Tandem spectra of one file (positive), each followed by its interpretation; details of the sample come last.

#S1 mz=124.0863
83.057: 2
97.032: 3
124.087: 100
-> Composition C6H10N3+; not identified further. This scan alone may not settle the call. tR 643 s.

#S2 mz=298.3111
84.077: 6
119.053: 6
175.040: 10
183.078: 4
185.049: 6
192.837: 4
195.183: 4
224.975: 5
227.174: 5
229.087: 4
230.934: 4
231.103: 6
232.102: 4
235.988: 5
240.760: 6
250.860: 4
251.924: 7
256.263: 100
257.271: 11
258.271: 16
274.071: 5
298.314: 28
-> C19H40NO+; most likely C19H39NO as [M+H]+. No structure assigned. tR 638 s.
Assigned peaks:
- 256.263 = C16H34NO+

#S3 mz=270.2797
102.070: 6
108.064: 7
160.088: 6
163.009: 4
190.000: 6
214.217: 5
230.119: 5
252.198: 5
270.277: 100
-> Ion formula probably C17H36NO+. This scan alone may not settle the call. tR 657 s.

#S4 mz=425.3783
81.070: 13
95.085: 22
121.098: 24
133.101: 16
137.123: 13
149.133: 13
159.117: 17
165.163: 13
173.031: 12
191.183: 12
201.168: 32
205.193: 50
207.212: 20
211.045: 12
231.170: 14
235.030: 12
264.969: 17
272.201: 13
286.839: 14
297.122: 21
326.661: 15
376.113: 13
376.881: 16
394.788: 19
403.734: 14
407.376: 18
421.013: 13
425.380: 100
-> Ion formula probably C30H49O+. Some main peaks are unassigned, so the spectrum may be mixed. tR 658 s.

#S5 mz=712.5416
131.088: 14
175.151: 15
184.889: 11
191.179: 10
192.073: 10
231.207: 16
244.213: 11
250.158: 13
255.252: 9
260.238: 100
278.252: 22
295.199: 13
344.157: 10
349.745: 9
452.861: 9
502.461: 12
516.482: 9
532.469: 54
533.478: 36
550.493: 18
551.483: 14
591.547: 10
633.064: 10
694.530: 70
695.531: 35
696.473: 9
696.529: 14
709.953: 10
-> A weak lead: HexCer 34:3;O3, C40H73NO9, [M+H]+. This scan alone may not settle the call. tR 668 s.
Assigned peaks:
- 551.483 = C38H63O2+
- 533.478 = C31H65O6+
- 532.469 = C34H62NO3+
- 502.461 = C33H60NO2+
- 260.238 = C18H30N+
- 250.158 = C18H20N+
- 191.179 = C14H23+

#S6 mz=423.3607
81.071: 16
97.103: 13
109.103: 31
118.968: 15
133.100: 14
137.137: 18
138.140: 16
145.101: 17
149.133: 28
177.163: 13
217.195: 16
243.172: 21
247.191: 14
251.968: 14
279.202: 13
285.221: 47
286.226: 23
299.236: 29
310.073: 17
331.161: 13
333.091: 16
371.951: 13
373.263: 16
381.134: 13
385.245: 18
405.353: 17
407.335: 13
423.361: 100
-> Ion formula probably C30H47O+. tR 638 s.

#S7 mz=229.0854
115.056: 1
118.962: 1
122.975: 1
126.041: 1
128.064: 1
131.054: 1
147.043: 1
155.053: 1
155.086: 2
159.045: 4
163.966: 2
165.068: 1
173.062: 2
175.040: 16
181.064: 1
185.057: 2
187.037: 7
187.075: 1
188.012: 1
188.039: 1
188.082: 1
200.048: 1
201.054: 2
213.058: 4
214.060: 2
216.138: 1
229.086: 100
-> C14H13O3+; most likely C14H12O3 as [M+H]+. No structure assigned. Class: Coumarins and derivatives. This scan alone may not settle the call. tR 628 s.
Chance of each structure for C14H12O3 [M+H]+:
- 8% Seselin, CC1(C)C=Cc2c(ccc3ccc(=O)oc23)O1
- 7% angenomalin, C=C(C)C1Cc2c(ccc3ccc(=O)oc23)O1
- 85% something else
Assigned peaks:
- 229.086 = C14H13O3+ (precursor)
- 201.054 = C12H9O3+
- 187.075 = C12H11O2+
- 187.037 = C11H7O3+
- 185.057 = C12H9O2+
- 181.064 = C13H9O+
- 175.040 = C10H7O3+
- 165.068 = C13H9+
- 155.086 = C12H11+
- 147.043 = C9H7O2+

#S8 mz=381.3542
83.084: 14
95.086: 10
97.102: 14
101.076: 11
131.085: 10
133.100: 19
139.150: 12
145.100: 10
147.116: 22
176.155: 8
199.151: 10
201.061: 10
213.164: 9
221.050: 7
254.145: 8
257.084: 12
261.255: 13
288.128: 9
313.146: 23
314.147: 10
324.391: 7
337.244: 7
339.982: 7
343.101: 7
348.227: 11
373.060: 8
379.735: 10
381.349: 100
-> Ion formula probably C28H45+. This scan alone may not settle the call. tR 655 s.

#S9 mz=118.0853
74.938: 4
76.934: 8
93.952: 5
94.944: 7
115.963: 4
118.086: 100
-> Ion formula probably C5H12NO2+. This scan alone may not settle the call. tR 650 s.

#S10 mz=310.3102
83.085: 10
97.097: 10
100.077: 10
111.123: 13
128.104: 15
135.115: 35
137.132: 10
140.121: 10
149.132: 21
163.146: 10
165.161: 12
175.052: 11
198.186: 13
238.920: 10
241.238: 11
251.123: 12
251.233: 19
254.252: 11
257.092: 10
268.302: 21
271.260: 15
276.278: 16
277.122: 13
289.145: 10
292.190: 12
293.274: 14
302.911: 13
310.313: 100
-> By mass alone: 100.077 C5H10NO+, 83.085 C6H11+. No confident formula. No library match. tR 626 s.

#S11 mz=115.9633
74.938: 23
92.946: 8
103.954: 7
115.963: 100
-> Reads as inorganic or metal-containing ion. tR 656 s.

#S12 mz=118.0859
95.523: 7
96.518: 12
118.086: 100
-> Composition C5H12NO2+; not identified further. This scan alone may not settle the call. tR 629 s.

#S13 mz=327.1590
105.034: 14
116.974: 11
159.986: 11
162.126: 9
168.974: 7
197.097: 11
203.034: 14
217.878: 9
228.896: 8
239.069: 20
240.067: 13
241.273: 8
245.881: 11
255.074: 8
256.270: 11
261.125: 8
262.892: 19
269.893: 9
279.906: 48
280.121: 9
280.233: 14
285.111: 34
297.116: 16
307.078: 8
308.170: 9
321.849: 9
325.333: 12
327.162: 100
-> Precursor loses C3H6 to 285.111. No confident formula. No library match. tR 645 s.

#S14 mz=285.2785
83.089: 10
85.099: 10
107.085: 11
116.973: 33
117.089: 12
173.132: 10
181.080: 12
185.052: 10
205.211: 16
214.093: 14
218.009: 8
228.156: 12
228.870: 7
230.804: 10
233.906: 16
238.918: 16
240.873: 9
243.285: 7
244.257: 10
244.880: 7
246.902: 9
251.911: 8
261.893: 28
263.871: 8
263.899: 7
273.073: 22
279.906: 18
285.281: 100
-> No confident formula. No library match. tR 663 s.

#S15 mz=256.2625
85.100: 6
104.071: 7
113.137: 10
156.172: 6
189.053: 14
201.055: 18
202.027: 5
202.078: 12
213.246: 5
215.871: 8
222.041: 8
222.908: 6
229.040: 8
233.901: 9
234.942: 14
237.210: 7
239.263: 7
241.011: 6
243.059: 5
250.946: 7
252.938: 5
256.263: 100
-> Ion formula probably C16H34NO+. This scan alone may not settle the call. tR 628 s.

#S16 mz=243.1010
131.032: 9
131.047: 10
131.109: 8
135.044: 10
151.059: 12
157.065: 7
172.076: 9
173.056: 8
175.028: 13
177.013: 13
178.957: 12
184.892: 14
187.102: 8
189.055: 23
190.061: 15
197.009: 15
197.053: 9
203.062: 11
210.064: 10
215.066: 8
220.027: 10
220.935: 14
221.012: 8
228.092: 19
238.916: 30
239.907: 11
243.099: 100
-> Composition C15H15O3+; not identified further. This scan alone may not settle the call. tR 640 s.

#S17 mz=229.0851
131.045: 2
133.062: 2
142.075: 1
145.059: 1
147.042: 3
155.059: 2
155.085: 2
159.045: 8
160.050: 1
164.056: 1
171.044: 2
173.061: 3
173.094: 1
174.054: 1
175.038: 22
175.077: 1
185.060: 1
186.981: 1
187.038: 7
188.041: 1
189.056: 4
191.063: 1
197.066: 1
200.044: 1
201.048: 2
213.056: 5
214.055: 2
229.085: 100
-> C14H13O3+; most likely C14H12O3 as [M+H]+. No structure assigned. Class: Coumarins and derivatives. tR 650 s.
Chance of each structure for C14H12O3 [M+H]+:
- 9% Seselin, CC1(C)C=Cc2c(ccc3ccc(=O)oc23)O1
- 7% angenomalin, C=C(C)C1Cc2c(ccc3ccc(=O)oc23)O1
- 84% something else
Assigned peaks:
- 229.085 = C14H13O3+ (precursor)
- 187.038 = C11H7O3+
- 185.060 = C12H9O2+
- 175.038 = C10H7O3+
- 173.094 = C12H13O+
- 173.061 = C11H9O2+
- 171.044 = C11H7O2+
- 159.045 = C10H7O2+
- 155.085 = C12H11+
- 147.042 = C9H7O2+

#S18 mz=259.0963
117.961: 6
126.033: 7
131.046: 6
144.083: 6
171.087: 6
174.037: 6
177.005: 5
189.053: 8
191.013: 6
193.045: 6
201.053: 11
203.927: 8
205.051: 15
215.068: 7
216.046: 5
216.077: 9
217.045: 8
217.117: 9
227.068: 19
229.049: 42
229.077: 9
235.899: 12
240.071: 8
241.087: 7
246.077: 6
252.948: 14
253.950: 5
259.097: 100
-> Composition C15H15O4+; not identified further. tR 643 s.

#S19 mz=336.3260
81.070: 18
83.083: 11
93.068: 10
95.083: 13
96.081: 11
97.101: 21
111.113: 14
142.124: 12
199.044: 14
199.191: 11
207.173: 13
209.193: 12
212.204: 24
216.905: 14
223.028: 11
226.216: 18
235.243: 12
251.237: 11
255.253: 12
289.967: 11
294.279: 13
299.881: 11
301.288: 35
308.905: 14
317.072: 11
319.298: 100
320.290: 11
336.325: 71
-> Ion formula probably C22H42NO+. tR 640 s.
Assigned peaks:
- 336.325 = C22H42NO+ (precursor)
- 319.298 = C22H39O+
- 301.288 = C22H37+
- 294.279 = C19H36NO+
- 251.237 = C17H31O+
- 235.243 = C17H31+
- 226.216 = C14H28NO+
- 207.173 = C14H23O+
- 97.101 = C7H13+
- 96.081 = C6H10N+
- 93.068 = C7H9+
- 81.070 = C6H9+

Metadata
Organism: Citrus sinensis
Instrument: maXis 4G
Preparation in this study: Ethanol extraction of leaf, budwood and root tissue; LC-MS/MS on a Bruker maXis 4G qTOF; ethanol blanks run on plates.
Strain: Ruby Red scion
Disease rating: 4
Genotype: rootstock 897 (Cleo x Flying Dragon Trifoliate)
Extract: ethanol
Material: Roots
Setting: orchard grove
Health: Sick
Title: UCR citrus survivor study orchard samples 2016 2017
